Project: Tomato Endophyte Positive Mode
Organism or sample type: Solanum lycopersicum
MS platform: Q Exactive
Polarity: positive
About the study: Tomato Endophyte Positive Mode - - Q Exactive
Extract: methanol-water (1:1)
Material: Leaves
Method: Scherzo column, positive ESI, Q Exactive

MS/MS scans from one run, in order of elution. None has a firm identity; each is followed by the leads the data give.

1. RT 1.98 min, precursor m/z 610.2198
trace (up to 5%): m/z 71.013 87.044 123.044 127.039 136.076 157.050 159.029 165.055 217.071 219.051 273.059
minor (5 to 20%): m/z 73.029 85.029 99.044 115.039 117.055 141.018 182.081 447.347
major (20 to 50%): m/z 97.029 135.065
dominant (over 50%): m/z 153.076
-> Likely formula C21H36O19 ([M+NH4]+, ion C21H40NO19+). Another ion of the same compound would help confirm this.
Peaks: 219.051 C8H11O7+ | 182.081 C9H12NO3+ | 157.050 C7H9O4+ | 153.076 C5H13O5+ | 141.018 C6H5O4+ | 135.065 C5H11O4+ | 117.055 C5H9O3+ | 115.039 C5H7O3+ | 99.044 C5H7O2+ | 97.029 C5H5O2+ | 85.029 C4H5O2+ | 73.029 C3H5O2+

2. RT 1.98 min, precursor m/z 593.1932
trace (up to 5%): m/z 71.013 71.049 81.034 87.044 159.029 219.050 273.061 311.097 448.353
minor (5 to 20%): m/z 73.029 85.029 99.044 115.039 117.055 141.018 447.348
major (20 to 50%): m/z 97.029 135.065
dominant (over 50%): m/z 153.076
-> Likely formula C21H36O19 ([M+H]+, ion C21H37O19+). Another ion of the same compound would help confirm this.
Peaks: 153.076 C5H13O5+ | 141.018 C6H5O4+ | 135.065 C5H11O4+ | 117.055 C5H9O3+ | 115.039 C5H7O3+ | 99.044 C5H7O2+ | 97.029 C5H5O2+ | 85.029 C4H5O2+ | 73.029 C3H5O2+

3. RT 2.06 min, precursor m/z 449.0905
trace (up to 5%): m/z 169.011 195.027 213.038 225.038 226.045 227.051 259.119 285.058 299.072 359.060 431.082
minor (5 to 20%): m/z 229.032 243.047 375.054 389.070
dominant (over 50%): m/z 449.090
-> Best ion formula, uncertain: C15H22NaO14+.
Peaks: 449.090 C15H22NaO14+ (precursor) | 389.070 C13H18NaO12+ (loss of C2H4O2) | 375.054 C12H16NaO12+ (loss of C3H6O2) | 285.058 C10H14NaO8+ (loss of C5H8O6) | 243.047 C8H12NaO7+ | 229.032 C7H10NaO7+ | 225.038 C8H10NaO6+ | 213.038 C7H10NaO6+ | 195.027 C7H8NaO5+ | 169.011 C5H6NaO5+

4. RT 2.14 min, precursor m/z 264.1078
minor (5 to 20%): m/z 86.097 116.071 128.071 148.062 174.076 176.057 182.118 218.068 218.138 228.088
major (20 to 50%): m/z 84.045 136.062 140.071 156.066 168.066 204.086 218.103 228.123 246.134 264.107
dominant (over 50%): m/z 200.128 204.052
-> Likely formula C10H17NO7 ([M+H]+, ion C10H18NO7+).

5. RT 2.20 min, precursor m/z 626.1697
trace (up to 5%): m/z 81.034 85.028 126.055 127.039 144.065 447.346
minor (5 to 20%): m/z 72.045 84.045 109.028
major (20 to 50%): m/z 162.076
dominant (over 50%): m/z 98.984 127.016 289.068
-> Small ions: 84.045 C4H6NO+, 72.045 C3H6NO+. Formula candidates: C25H33NNaO16+ (97% of fragment height); C20H37NO19P+ (95% of fragment height); C22H37KNO17+ (97% of fragment height). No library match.

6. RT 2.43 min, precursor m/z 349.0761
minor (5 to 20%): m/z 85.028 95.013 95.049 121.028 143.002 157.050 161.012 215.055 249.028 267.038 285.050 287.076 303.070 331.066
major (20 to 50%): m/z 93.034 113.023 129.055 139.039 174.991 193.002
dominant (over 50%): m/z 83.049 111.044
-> Likely formula C13H16O11 ([M+H]+, ion C13H17O11+).
Peaks: 331.066 C13H15O10+ (loss of H2O) | 303.070 C12H15O9+ (loss of CH2O2) | 287.076 C12H15O8+ (loss of CH2O3) | 215.055 C9H11O6+ (loss of C4H6O5) | 157.050 C7H9O4+ (loss of C6H8O7) | 139.039 C7H7O3+ | 129.055 C6H9O3+ | 121.028 C7H5O2+ | 113.023 C5H5O3+ | 111.044 C6H7O2+ | 95.049 C6H7O+ | 95.013 C5H3O2+ | 93.034 C6H5O+ | 85.028 C4H5O2+ | 83.049 C5H7O+

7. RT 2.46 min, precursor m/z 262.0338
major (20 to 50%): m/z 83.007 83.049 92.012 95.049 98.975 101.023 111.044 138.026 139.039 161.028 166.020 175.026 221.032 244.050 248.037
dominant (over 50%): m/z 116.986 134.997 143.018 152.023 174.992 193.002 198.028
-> Small ions: 139.039 C7H7O3+, 111.044 C6H7O2+, 101.023 C4H5O3+, 95.049 C6H7O+, 83.049 C5H7O+. Formula: undetermined. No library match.

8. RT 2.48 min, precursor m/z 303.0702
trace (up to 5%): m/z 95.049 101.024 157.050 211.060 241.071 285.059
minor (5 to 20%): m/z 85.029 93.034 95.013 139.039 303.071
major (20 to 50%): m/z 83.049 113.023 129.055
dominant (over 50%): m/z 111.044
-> Best ion formula, uncertain: C12H15O9+.
Peaks: 303.071 C12H15O9+ (precursor) | 241.071 C11H13O6+ (loss of CH2O3) | 157.050 C7H9O4+ (loss of C5H6O5) | 139.039 C7H7O3+ (loss of C5H8O6) | 129.055 C6H9O3+ (loss of C6H6O6) | 113.023 C5H5O3+ (loss of C7H10O6) | 111.044 C6H7O2+ (loss of C6H8O7) | 95.013 C5H3O2+ | 93.034 C6H5O+ | 85.029 C4H5O2+ | 83.049 C5H7O+

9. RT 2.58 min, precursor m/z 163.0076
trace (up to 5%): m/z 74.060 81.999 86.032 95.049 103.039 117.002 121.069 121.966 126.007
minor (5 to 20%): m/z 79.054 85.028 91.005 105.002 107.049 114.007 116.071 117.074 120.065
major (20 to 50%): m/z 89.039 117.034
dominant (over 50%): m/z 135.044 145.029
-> Small ions: 89.039 C7H5+, 85.028 C4H5O2+. Formula: undetermined. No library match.

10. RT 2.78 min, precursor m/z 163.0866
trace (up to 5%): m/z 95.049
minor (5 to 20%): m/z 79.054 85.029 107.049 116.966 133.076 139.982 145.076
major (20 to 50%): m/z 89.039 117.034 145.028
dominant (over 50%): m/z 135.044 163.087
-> Likely formula C9H10N2O ([M+H]+, ion C9H11N2O+).

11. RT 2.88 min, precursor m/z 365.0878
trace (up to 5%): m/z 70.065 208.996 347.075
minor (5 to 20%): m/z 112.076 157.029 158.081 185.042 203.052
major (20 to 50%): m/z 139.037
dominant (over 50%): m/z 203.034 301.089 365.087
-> Likely formula C12H22O9S ([M+Na]+, ion C12H22NaO9S+).
Peaks: 365.087 C12H22NaO9S+ (precursor) | 301.089 C11H18NaO8+ (loss of CH4OS) | 203.052 C6H12NaO6+ (loss of C6H10O3S) | 139.037 C5H8NaO3+
Candidates for C12H22O9S [M+Na]+, with the chance of each: C[S+]([O-])CCCC(OC1OC(CO)C(O)C(O)C1O)C(=O)O (in silico) 0.11 | something else 0.89

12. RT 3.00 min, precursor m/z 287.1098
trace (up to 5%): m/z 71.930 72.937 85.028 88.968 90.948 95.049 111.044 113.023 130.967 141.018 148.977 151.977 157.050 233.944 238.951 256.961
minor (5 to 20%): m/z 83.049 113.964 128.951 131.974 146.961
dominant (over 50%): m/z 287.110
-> Likely iron adduct ion: FeC16H23O+.

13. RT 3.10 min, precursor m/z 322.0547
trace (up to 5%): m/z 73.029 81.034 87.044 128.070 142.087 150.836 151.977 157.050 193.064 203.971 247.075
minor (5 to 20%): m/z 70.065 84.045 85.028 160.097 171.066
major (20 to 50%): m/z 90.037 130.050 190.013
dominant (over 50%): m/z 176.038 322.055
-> Precursor loses C5H8O4 to 190.013. Small ions: 130.050 C5H8NO3+, 87.044 C4H7O2+, 85.028 C4H5O2+, 84.045 C4H6NO+, 81.034 C5H5O+, 73.029 C3H5O2+, 70.065 C4H8N+. Formula candidates: C15H13FNO4S+ (76% of fragment height). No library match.

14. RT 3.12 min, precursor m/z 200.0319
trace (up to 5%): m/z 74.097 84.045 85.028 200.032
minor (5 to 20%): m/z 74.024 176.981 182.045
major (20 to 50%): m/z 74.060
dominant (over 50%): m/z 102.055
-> Likely o-phosphohomoserine, NC(CCOP(=O)(O)O)C(=O)O (C4H10NO6P, [M+H]+).
Peaks: 200.032 C4H11NO6P+ (precursor) | 102.055 C4H8NO2+ (*CCC(N)C(=O)O) | 84.045 C4H6NO+ (loss of H5O5P) | 74.060 C3H8NO+ (loss of CH3O5P) | 74.024 C2H4NO2+ (loss of C2H7O4P)
Candidates for C4H10NO6P [M+H]+, with the chance of each: o-phosphohomoserine, NC(CCOP(=O)(O)O)C(=O)O 0.73 | phosphono (2S)-2-amino-4-hydroxybutanoate, NC(CCO)C(=O)OP(=O)(O)O 0.04 | something else 0.23

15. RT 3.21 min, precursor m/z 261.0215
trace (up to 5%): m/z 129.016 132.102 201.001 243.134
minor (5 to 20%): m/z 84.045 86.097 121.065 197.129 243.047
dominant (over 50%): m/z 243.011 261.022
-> Precursor loses H2O to 243.011. Formula: undetermined. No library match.

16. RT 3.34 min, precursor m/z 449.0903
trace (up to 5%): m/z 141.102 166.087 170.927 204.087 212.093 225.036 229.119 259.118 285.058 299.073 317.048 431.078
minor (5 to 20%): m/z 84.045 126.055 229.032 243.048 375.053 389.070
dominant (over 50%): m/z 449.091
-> Likely formula C15H22O14 ([M+Na]+, ion C15H22NaO14+).
Peaks: 449.091 C15H22NaO14+ (precursor) | 431.078 C15H20NaO13+ (loss of H2O) | 389.070 C13H18NaO12+ (loss of C2H4O2) | 375.053 C12H16NaO12+ (loss of C3H6O2) | 317.048 C10H14NaO10+ (loss of C5H8O4) | 299.073 C11H16NaO8+ (loss of C4H6O6) | 285.058 C10H14NaO8+ (loss of C5H8O6) | 259.118 C12H19O6+ (loss of C3H3NaO8) | 243.048 C8H12NaO7+ | 229.032 C7H10NaO7+

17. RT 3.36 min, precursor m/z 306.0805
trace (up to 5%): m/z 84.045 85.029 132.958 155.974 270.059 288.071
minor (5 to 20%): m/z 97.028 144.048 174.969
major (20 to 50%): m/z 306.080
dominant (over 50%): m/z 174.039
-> Likely formula C10H13N5O5 ([M+Na]+, ion C10H13N5NaO5+).
Peaks: 306.080 C10H13N5NaO5+ (precursor) | 174.039 C5H5N5NaO+ (loss of C5H8O4) | 97.028 C5H5O2+ | 84.045 C4H6NO+
Candidates for C10H13N5O5 [M+Na]+, with the chance of each: Guanosine, Nc1nc2c(ncn2C2OC(CO)C(O)C2O)c(=O)[nH]1 0.32 | something else 0.68

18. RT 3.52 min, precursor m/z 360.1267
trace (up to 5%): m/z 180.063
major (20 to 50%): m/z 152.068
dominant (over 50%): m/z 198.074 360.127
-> Precursor loses C6H10O5 to 198.074. Formula candidates: C13H23NNaO9+ (100% of fragment height). Top candidate: [M+Na]+ of C13H23NO9. Assuming C13H23NNaO9+: fragments: 198.074 C7H13NNaO4+, 152.068 C6H11NNaO2+. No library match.

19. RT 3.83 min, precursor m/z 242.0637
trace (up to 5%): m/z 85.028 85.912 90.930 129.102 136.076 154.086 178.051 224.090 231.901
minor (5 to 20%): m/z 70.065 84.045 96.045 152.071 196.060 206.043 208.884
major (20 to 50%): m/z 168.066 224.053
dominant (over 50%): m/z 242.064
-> Precursor loses H2O to 224.053, 2 H2O to 206.043. Formula candidates: C8H13NNaO6+ (57% of fragment height). Top candidate: [M+Na]+ of C8H13NO6. Assuming C8H13NNaO6+: assigned ions: 224.053 C8H11NNaO5+, 168.066 C8H10NO3+, 96.045 C5H6NO+, 85.028 C4H5O2+, 84.045 C4H6NO+, 70.065 C4H8N+. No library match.

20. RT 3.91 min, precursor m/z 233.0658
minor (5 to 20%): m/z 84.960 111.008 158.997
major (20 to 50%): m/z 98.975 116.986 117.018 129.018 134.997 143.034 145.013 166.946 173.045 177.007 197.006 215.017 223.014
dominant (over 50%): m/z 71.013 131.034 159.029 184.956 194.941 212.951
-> Best ion formula, uncertain: C9H13O7+. The call may need more than this one scan.

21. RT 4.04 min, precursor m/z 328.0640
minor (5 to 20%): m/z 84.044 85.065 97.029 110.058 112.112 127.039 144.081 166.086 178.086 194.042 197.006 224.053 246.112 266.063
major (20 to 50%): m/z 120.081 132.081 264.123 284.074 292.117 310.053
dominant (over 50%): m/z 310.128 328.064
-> Likely formula C11H15NO9 ([M+Na]+, ion C11H15NNaO9+).
Peaks: 328.064 C11H15NNaO9+ (precursor) | 310.053 C11H13NNaO8+ (loss of H2O) | 284.074 C10H15NNaO7+ (loss of CO2) | 266.063 C10H13NNaO6+ (loss of CH2O3) | 224.053 C8H11NNaO5+ (loss of C3H4O4) | 197.006 C6H6NaO6+ (loss of C5H9NO3) | 194.042 C7H9NNaO4+ (loss of C4H6O5) | 166.086 C9H12NO2+ (loss of C2H3NaO7) | 132.081 C9H10N+ (loss of C2H5NaO9) | 127.039 C6H7O3+ | 120.081 C8H10N+ | 112.112 C7H14N+ | 110.058 C4H9NNaO+ | 97.029 C5H5O2+ | 85.065 C5H9O+ | 84.044 C4H6NO+

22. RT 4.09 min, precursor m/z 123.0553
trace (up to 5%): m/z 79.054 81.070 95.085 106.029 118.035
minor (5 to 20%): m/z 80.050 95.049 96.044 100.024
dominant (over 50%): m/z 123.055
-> [M+H]+ of C6H6N2O; best candidate, uncertain: Nicotinamide, NC(=O)c1cccnc1.
Peaks: 123.055 C6H7N2O+ (precursor) | 106.029 C6H4NO+ (loss of NH3) | 96.044 C5H6NO+ (loss of HCN) | 80.050 C5H6N+ (loss of HNCO)
Candidates for C6H6N2O [M+H]+, with the chance of each: Nicotinamide, NC(=O)c1cccnc1 0.54 | something else 0.46
